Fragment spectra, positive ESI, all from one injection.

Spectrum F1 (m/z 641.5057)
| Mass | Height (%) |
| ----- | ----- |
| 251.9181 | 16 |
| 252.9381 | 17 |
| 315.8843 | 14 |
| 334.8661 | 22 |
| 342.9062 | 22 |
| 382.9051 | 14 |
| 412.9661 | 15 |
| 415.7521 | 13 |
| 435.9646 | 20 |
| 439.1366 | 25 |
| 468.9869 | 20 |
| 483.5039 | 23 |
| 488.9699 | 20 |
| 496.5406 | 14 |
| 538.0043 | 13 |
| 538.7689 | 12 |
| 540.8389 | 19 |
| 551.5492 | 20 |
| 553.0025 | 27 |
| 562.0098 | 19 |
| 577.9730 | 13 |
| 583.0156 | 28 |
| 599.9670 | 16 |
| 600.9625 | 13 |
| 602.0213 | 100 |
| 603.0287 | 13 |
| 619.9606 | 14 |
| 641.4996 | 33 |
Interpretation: Likely inorganic or metal-containing ion. RT 0.9 min.

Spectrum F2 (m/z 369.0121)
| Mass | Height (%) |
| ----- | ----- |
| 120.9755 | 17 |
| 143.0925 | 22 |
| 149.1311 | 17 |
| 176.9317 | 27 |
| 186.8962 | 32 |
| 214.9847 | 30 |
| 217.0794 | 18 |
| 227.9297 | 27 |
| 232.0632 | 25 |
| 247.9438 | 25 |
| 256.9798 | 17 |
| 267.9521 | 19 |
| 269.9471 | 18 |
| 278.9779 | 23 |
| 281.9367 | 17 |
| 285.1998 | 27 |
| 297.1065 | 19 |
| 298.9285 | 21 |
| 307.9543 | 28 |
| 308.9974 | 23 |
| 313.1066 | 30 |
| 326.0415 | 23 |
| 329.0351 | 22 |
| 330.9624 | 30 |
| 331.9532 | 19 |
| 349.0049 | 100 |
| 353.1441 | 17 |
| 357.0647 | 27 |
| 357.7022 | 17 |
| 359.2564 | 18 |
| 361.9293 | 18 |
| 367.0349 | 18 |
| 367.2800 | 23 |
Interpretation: Losses from the precursor: HF to 349.0049. No formula scored well. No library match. RT 3.7 min.

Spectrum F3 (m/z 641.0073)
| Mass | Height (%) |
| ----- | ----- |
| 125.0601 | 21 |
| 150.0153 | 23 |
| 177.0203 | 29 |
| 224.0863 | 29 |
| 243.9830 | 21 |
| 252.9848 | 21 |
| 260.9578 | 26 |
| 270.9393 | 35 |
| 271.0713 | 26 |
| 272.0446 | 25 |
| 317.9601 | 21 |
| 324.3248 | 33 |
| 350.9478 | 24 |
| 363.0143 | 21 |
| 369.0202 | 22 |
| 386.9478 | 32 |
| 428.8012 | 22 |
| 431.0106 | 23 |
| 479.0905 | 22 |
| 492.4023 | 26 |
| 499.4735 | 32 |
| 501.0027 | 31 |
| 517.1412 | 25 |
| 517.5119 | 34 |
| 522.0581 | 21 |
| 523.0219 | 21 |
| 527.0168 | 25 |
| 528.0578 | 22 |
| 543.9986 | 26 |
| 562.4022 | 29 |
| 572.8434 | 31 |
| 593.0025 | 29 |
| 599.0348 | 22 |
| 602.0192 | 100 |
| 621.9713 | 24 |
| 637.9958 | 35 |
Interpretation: Losses from the precursor: CH4S to 593.0025. No formula scored well. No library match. RT 4.4 min.

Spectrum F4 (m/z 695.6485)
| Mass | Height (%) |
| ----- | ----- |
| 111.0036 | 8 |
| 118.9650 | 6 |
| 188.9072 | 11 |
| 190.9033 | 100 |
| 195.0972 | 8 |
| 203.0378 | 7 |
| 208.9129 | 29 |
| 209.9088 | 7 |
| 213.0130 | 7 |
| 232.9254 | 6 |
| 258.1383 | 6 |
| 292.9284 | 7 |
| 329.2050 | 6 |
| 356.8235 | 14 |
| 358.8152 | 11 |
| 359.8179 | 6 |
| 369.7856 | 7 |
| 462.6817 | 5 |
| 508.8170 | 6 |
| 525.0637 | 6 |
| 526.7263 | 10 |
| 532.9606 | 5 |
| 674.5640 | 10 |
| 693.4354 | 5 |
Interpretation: Likely inorganic or metal-containing ion. RT 9.2 min.

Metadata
Sample: a blank or control run
